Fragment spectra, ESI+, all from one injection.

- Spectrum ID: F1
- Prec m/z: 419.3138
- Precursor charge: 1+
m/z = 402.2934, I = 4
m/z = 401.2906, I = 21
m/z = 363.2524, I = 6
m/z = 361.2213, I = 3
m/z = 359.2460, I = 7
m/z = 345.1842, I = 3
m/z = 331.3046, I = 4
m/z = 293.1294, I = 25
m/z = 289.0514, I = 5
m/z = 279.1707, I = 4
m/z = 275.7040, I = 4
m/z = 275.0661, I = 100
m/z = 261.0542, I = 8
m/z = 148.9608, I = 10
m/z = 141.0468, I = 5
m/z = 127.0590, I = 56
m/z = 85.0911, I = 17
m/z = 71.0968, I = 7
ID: Best ion formula, uncertain: C26H43O4+. A better scan would help confirm this. Some main peaks are unassigned, so the spectrum may be mixed. RT = 5098 s

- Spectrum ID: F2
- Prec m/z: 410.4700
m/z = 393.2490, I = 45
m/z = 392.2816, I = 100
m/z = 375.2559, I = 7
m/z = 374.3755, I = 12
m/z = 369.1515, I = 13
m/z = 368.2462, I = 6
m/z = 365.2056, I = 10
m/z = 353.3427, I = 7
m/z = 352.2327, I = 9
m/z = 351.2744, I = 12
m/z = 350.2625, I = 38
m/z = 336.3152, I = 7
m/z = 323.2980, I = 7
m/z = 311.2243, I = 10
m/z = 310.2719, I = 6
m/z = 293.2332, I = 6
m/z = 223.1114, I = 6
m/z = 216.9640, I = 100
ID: Best ion formula, uncertain: C28H60N+. Some main peaks are unassigned, so the spectrum may be mixed. RT = 5041 s

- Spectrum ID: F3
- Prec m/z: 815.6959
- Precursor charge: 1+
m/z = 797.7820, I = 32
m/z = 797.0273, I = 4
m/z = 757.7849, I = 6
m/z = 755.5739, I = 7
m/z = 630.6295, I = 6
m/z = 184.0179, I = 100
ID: Best ion formula, uncertain: C47H96N2O6P+. RT = 5046 s

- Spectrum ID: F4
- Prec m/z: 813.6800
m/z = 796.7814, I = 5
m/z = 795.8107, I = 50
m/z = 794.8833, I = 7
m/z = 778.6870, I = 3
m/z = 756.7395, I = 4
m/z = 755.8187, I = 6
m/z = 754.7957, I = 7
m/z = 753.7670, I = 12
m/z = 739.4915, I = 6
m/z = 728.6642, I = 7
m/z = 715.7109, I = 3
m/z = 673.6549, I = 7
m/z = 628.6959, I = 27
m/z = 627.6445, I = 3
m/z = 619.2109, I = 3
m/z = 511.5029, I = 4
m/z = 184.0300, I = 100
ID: Best ion formula, uncertain: C47H94N2O6P+. A better scan would help confirm this. (p = 0.69). RT = 5111 s.
Peak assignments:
  728.6642 C44H91NO4P+ (C3H3NO2 lost)

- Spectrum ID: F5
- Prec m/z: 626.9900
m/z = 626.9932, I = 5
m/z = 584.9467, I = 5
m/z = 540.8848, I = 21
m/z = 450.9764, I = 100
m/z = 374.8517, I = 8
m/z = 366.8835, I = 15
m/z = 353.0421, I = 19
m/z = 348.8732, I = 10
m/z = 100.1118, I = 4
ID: Likely inorganic or metal-containing ion. (p = 0.80). RT = 5117 s

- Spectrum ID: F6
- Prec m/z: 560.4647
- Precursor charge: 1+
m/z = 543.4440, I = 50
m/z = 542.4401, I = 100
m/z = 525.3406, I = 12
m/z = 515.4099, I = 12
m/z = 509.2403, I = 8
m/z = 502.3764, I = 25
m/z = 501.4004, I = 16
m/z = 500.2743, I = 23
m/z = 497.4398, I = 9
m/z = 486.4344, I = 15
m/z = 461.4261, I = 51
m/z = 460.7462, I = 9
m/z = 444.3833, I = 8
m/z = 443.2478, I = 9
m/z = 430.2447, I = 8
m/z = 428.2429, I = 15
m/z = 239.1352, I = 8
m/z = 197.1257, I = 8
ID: Best ion formula, uncertain: C35H62NO4+. A better scan would help confirm this. RT = 5064 s

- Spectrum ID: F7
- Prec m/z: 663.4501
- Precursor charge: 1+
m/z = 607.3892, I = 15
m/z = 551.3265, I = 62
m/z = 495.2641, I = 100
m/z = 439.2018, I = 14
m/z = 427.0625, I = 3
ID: Likely Tris(2,4-di-tert-butylphenyl)phosphate, CC(C)(C)c1ccc(OP(=O)(Oc2ccc(C(C)(C)C)cc2C(C)(C)C)Oc2ccc(C(C)(C)C)cc2C(C)(C)C)c(C(C)(C)C)c1 (C42H63O4P, [M+H]+). (p = 0.80). RT = 5090 s.
Structure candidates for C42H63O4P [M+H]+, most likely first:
  Tris(2,4-di-tert-butylphenyl)phosphate, CC(C)(C)c1ccc(OP(=O)(Oc2ccc(C(C)(C)C)cc2C(C)(C)C)Oc2ccc(C(C)(C)C)cc2C(C)(C)C)c(C(C)(C)C)c1 80%
  tris(3,5-ditert-butylphenyl) phosphate, CC(C)(C)c1cc(OP(=O)(Oc2cc(C(C)(C)C)cc(C(C)(C)C)c2)Oc2cc(C(C)(C)C)cc(C(C)(C)C)c2)cc(C(C)(C)C)c1 4%
  something else 16%
Peak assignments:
  439.2018 C26H32O4P+
  495.2641 C30H40O4P+
  551.3265 C34H48O4P+
  607.3892 C38H56O4P+ (C4H8 lost)

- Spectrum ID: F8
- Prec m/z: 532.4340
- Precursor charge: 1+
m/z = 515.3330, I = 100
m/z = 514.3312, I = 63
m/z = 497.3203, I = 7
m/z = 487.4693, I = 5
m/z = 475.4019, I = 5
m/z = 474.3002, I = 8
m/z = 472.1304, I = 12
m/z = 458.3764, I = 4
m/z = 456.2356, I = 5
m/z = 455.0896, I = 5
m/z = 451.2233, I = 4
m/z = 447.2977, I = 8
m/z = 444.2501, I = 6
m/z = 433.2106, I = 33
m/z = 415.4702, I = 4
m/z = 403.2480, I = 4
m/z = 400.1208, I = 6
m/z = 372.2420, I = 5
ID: Best ion formula, uncertain: C33H58NO4+. A better scan would help confirm this. Some main peaks are unassigned, so the spectrum may be mixed. RT = 5077 s

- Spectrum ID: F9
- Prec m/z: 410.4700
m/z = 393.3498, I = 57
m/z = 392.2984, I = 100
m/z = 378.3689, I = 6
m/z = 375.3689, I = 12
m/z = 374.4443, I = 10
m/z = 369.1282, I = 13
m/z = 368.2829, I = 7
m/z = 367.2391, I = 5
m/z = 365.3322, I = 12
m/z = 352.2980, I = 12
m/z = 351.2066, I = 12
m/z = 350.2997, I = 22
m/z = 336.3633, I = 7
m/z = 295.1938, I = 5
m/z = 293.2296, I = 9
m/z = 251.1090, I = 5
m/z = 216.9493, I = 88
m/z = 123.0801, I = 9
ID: Best ion formula, uncertain: C28H60N+. RT = 5102 s

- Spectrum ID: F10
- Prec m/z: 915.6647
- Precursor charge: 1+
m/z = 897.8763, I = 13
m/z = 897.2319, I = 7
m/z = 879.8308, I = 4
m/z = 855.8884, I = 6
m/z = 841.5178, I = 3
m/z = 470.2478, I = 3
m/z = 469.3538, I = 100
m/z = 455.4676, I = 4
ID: Best ion formula, uncertain: C56H92NaO8+. A better scan would help confirm this. RT = 5096 s

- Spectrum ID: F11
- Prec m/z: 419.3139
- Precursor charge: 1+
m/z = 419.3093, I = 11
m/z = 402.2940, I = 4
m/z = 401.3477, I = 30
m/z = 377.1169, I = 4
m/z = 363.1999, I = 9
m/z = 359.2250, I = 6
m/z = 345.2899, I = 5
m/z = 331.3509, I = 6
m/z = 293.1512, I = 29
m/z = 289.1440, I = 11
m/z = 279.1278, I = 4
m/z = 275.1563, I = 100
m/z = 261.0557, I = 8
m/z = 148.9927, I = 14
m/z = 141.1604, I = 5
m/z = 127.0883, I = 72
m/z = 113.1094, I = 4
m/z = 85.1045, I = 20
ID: Best ion formula, uncertain: C26H43O4+. A better scan would help confirm this. Some main peaks are unassigned, so the spectrum may be mixed. RT = 5037 s

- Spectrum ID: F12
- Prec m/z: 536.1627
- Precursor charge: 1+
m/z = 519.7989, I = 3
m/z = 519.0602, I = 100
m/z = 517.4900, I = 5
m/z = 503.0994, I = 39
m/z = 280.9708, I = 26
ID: Likely siloxane background ion. A better scan would help confirm this. (p = 0.93). RT = 5033 s

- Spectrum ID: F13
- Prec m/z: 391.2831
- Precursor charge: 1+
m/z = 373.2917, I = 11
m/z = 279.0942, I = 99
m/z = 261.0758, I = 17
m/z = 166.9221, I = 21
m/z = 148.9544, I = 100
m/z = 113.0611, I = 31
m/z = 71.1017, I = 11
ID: Best ion formula, uncertain: C24H39O4+. A better scan would help confirm this. Some main peaks are unassigned, so the spectrum may be mixed. RT = 5086 s

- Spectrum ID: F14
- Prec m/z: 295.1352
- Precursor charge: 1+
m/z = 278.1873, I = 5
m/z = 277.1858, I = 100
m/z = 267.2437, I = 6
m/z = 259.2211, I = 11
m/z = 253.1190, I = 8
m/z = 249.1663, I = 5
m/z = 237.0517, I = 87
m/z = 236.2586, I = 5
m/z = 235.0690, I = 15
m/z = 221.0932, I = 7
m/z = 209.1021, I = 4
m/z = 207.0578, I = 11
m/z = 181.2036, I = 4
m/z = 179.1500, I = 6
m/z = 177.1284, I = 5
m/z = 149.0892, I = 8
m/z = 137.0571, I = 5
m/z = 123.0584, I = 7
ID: Likely siloxane background ion. A better scan would help confirm this. (p = 0.93). RT = 5124 s

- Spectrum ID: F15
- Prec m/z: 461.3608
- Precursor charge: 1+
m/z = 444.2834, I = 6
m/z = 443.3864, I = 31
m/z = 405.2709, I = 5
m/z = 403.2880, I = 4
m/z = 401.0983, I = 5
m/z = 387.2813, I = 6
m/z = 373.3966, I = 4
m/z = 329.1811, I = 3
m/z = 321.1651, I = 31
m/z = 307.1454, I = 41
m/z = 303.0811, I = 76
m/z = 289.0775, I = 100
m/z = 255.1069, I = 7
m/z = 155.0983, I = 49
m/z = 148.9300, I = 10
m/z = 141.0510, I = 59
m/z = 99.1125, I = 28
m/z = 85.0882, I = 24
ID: Ion formula C29H49O4+; adduct and structure open. A better scan would help confirm this. Some main peaks are unassigned, so the spectrum may be mixed. RT = 5024 s

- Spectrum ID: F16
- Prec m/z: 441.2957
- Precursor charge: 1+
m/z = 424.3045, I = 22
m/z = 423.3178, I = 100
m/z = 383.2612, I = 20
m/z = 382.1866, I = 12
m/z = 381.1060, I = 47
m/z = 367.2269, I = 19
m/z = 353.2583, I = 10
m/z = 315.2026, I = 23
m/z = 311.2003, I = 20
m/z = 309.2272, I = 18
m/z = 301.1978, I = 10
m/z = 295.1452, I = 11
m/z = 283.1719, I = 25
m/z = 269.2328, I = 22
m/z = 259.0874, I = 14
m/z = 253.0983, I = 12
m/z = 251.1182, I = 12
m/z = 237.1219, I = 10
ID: Best ion formula, uncertain: C26H42NaO4+. This ion alone may not settle the call. Some main peaks are unassigned, so the spectrum may be mixed. RT = 5104 s

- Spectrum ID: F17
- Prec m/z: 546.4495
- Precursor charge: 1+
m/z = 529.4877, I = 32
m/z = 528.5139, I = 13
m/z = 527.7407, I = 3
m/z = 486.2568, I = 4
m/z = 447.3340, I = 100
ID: Best ion formula, uncertain: C34H60NO4+. A better scan would help confirm this. (p = 0.73). RT = 5085 s.
Peak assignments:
  447.3340 C27H45NO4+•

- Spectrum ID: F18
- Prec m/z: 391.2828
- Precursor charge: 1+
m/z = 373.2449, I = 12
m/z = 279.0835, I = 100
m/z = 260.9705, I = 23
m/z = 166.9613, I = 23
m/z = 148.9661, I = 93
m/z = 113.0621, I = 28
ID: Best ion formula, uncertain: C24H39O4+. This ion alone may not settle the call. Some main peaks are unassigned, so the spectrum may be mixed. RT = 5025 s

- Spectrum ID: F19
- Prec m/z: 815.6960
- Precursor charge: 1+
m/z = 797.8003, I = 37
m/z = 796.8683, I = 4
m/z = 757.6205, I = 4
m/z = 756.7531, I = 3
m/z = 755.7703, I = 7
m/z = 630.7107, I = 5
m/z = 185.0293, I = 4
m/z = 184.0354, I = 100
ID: Best ion formula, uncertain: C47H96N2O6P+. A better scan would help confirm this. (p = 0.71). RT = 5108 s.
Peak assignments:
  184.0354 C4H11NO5P+
  757.6205 C43H86N2O6P+ (C4H10 lost)

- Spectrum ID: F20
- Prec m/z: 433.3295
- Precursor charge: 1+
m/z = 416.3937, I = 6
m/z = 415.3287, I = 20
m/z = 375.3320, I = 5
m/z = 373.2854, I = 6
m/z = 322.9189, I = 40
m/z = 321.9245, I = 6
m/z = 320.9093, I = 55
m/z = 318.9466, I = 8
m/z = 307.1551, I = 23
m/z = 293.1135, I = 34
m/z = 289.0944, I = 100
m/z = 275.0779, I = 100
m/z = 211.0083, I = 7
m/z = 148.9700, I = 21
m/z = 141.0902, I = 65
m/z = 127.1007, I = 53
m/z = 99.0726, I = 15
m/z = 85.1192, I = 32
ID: Best ion formula, uncertain: C27H45O4+. Some main peaks are unassigned, so the spectrum may be mixed. RT = 5026 s

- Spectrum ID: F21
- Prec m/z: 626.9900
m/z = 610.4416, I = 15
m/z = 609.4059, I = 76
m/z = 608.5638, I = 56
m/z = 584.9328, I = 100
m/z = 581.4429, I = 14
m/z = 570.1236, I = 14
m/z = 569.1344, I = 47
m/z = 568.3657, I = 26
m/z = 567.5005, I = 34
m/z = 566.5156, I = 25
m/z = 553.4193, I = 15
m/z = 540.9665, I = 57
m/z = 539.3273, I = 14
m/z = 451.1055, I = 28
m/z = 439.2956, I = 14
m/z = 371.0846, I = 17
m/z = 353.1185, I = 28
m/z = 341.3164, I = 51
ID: Likely inorganic or metal-containing ion. A better scan would help confirm this. (p = 0.77). RT = 5055 s

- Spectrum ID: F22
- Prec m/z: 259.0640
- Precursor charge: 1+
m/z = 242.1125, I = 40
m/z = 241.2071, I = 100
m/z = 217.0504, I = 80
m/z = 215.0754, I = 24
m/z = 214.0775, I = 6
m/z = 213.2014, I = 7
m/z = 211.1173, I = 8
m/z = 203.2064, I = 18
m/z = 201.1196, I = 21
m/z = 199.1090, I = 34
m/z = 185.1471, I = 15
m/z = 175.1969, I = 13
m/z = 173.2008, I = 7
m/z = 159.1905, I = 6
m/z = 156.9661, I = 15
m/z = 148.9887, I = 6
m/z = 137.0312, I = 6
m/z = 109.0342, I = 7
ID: Losses from the precursor: CO2 to 215.0754. Formula: undetermined. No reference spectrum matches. RT = 5089 s

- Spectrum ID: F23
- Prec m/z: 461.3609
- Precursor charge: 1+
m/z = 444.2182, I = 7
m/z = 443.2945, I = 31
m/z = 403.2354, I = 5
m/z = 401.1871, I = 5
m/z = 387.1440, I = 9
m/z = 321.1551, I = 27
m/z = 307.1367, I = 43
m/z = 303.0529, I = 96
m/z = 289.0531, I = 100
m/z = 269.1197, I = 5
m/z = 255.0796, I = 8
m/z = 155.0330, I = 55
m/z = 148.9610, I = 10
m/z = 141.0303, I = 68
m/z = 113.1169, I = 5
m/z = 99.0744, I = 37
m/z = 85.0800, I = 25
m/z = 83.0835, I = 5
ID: Best ion formula, uncertain: C29H49O4+. A better scan would help confirm this. Some main peaks are unassigned, so the spectrum may be mixed. RT = 5085 s

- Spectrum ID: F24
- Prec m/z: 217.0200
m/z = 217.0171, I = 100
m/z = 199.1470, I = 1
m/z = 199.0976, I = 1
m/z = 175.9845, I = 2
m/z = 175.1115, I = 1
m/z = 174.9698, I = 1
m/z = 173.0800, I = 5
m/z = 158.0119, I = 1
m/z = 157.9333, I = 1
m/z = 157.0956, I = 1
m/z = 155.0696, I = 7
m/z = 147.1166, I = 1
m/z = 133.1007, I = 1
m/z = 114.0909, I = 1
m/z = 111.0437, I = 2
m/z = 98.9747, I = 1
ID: Formula: undetermined. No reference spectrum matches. RT = 5052 s

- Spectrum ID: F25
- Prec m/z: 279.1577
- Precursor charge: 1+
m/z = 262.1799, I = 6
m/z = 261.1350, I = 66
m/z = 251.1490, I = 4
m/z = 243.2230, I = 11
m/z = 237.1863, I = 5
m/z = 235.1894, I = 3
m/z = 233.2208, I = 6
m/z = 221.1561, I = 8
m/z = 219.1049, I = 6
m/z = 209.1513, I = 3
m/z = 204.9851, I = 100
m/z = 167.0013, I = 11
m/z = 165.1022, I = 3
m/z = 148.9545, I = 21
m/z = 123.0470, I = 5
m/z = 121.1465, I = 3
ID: Ion formula C16H23O4+; adduct and structure open. A better scan would help confirm this. Some main peaks are unassigned, so the spectrum may be mixed. RT = 5071 s

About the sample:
Organism or sample type: Mus musculus
MS platform: LTQ Orbitrap Velos
Study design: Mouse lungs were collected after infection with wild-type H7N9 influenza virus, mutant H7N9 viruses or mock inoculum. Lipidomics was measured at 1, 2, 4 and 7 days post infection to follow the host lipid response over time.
Sample metadata: treatment: mock infection (PBS); material: lung; time: 4 days; method: lipidomics LC-MS/MS positive mode, LTQ Orbitrap Velos
Project: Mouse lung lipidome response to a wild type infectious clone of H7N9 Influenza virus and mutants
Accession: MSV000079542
